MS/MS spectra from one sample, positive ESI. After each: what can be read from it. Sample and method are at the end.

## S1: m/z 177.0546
159.1381,0.030;
159.1171,0.042;
159.0806,0.127;
149.0235,1.000 C8H5O3+ (loss of C2H4);
131.0858,0.077;
121.1013,0.030;
117.0700,0.050;
115.0755,0.029;
101.0598,0.115;
95.0856,0.046
Annotation: Tentatively Monoethyl phthalate, CCOC(=O)c1ccccc1C(=O)O or a related isomer (C10H10O4, [M+H-H2O]+). (p = 0.60). RT = 143 s.
Possible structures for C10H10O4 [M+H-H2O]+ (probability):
- Monoethyl phthalate, CCOC(=O)c1ccccc1C(=O)O (0.27)
- other (0.73)

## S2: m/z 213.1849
195.1741,0.378 C13H23O+ (loss of H2O);
195.1379,0.956;
177.1639,0.638 C13H21+ (loss of 2 H2O);
153.0912,0.401;
139.0752,0.450;
135.1170,0.374 C10H15+ (loss of C3H10O2);
97.1012,0.620 C7H13+;
83.0856,0.593 C6H11+;
69.0700,1.000 C5H9+;
57.0702,0.410 C4H9+
Annotation: Likely formula C13H24O2 ([M+H]+, ion C13H25O2+). (p = 0.82). RT = 144 s

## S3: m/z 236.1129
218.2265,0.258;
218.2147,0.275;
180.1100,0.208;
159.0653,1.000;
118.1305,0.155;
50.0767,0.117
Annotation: [M+NH4]+ of C9H14O6; best candidate, uncertain: triacetin, CC(=O)OCC(COC(C)=O)OC(C)=O. RT = 145 s

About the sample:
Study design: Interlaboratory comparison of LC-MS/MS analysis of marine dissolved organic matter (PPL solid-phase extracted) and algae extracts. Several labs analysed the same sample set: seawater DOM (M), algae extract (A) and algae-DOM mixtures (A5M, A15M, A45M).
Method: laboratory 24
Run type: pooled QC
Project: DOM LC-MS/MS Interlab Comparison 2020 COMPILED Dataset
